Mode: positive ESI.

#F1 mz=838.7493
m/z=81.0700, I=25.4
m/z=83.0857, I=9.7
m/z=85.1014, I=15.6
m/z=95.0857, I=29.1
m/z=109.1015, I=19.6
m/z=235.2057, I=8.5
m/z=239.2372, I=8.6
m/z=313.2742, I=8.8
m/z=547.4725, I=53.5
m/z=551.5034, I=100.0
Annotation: Best ion formula, uncertain: C51H100NO7+. Retention time: 13.0 min.
Peak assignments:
- 551.5034 C35H67O4+
- 313.2742 C19H37O3+
- 239.2372 C16H31O+
- 235.2057 C16H27O+
- 109.1015 C8H13+
- 95.0857 C7H11+
- 85.1014 C6H13+
- 83.0857 C6H11+
- 81.0700 C6H9+

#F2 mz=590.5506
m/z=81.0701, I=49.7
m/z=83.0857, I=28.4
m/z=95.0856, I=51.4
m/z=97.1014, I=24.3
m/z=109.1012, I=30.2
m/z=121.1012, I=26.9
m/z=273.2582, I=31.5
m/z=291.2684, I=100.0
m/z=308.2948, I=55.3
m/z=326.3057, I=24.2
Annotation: Best ion formula, uncertain: C38H72NO3+. Estimated probability 0.69. Retention time: 13.6 min.
Peak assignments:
- 326.3057 C20H40NO2+
- 308.2948 C20H38NO+
- 291.2684 C20H35O+
- 273.2582 C20H33+
- 121.1012 C9H13+
- 109.1012 C8H13+
- 97.1014 C7H13+
- 95.0856 C7H11+
- 83.0857 C6H11+
- 81.0701 C6H9+

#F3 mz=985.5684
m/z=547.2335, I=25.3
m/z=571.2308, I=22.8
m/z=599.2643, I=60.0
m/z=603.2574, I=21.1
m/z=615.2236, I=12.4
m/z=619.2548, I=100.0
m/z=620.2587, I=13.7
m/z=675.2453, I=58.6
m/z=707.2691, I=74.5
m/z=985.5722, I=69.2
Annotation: Best ion formula, uncertain: C57H78N4NaO9+. Another ion of the same compound would help confirm this. Estimated probability 0.58. Retention time: 12.8 min.
Peak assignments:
- 985.5722 precursor
- 675.2453 C36H36N4NaO8+
- 615.2236 C34H32N4NaO6+

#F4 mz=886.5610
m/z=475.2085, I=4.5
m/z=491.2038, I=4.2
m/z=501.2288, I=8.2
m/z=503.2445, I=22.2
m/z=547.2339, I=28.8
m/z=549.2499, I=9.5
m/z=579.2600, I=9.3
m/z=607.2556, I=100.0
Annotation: Best ion formula, uncertain: C55H73N4O6+. What was isolated is the M+1 isotope of that ion. Estimated probability 0.56. Retention time: 12.4 min.

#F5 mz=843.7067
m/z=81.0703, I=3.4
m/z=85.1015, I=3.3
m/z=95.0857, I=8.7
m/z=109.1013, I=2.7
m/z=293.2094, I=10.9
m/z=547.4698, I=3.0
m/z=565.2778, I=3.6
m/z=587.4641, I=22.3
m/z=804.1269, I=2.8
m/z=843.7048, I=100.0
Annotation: Best ion formula, uncertain: C51H96NaO7+. Retention time: 13.6 min.
Peak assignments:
- 843.7048 precursor
- 587.4641 C35H64NaO5+
- 547.4698 C33H64NaO4+
- 293.2094 C16H30NaO3+
- 109.1013 C8H13+
- 95.0857 C7H11+
- 85.1015 C6H13+
- 81.0703 C6H9+

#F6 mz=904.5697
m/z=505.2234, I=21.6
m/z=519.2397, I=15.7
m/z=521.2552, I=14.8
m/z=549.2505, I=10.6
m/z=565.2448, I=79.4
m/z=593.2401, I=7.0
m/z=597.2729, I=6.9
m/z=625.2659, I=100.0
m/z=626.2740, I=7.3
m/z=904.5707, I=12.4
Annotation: Best ion formula, uncertain: C55H75N4O7+. What was isolated is the M+1 isotope of that ion. Estimated probability 0.58. Retention time: 13.2 min.

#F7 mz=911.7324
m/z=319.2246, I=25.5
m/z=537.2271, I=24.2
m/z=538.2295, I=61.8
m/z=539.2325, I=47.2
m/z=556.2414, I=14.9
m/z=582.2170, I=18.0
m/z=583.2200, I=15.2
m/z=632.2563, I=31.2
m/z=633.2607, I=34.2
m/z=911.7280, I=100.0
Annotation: Best ion formula, uncertain: C55H100NaO8+. A better scan would help confirm this. Some main peaks are unassigned, so the spectrum may be mixed. Retention time: 12.3 min.

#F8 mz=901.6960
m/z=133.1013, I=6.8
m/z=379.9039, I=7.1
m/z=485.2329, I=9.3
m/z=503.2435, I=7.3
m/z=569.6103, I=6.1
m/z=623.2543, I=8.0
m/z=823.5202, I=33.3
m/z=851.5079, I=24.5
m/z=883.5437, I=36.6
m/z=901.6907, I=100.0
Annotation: Small ions: 133.1013 C10H13+. Retention time: 13.1 min.

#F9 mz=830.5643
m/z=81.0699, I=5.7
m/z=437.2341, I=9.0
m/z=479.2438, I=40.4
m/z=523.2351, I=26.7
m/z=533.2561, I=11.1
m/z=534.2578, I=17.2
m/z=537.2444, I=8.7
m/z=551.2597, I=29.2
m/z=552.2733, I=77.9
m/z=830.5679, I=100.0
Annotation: Small ions: 81.0699 C6H9+. Retention time: 12.8 min.

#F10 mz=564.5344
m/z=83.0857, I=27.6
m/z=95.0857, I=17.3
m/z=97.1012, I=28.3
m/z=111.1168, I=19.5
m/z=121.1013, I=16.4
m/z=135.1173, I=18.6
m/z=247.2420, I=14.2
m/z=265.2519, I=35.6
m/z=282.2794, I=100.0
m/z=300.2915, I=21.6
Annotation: Ion C36H70NO3+, likely [M+H]+ of C36H69NO3; structure open. Estimated probability 0.79. Retention time: 13.6 min.
Peak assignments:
- 282.2794 C18H36NO+
- 265.2519 C18H33O+
- 247.2420 C18H31+
- 135.1173 C10H15+
- 121.1013 C9H13+
- 111.1168 C8H15+
- 97.1012 C7H13+
- 95.0857 C7H11+
- 83.0857 C6H11+

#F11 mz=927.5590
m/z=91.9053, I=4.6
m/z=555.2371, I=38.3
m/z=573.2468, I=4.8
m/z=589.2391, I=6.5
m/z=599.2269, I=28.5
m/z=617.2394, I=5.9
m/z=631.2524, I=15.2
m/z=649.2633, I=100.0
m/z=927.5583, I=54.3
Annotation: Best ion formula, uncertain: C55H76N4NaO7+. Another ion of the same compound would help confirm this. Estimated probability 0.52. Retention time: 13.3 min.
Peak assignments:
- 927.5583 precursor
- 631.2524 C35H36N4NaO6+
- 617.2394 C34H34N4NaO6+
- 599.2269 C34H32N4NaO5+
- 573.2468 C33H34N4NaO4+

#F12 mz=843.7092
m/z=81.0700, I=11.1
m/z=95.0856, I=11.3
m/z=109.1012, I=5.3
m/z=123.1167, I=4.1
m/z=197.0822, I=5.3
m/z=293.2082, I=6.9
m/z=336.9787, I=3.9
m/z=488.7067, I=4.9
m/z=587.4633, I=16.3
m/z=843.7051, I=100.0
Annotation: Small ions: 123.1167 C9H15+, 109.1012 C8H13+, 95.0856 C7H11+, 81.0700 C6H9+. Retention time: 12.3 min.

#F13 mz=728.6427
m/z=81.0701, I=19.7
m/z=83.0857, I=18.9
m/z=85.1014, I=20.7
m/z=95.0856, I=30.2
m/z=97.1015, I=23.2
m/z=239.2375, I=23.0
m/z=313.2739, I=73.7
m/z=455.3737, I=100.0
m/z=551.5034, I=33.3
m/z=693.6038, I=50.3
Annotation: Best ion formula, uncertain: C43H86NO7+. Retention time: 12.3 min.
Peak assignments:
- 693.6038 C43H81O6+ (loss of H2O + NH3)
- 551.5034 C35H67O4+ (loss of C8H19NO3)
- 455.3737 C27H51O5+
- 313.2739 C19H37O3+
- 239.2375 C16H31O+
- 97.1015 C7H13+
- 95.0856 C7H11+
- 85.1014 C6H13+
- 83.0857 C6H11+
- 81.0701 C6H9+

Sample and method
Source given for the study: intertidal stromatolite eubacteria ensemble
MS platform: Q Exactive
Study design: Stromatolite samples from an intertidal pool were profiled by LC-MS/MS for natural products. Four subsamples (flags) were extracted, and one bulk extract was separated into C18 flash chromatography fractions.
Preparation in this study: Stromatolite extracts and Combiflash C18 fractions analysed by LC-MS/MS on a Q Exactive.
Run details: setting: intertidal pool
Title: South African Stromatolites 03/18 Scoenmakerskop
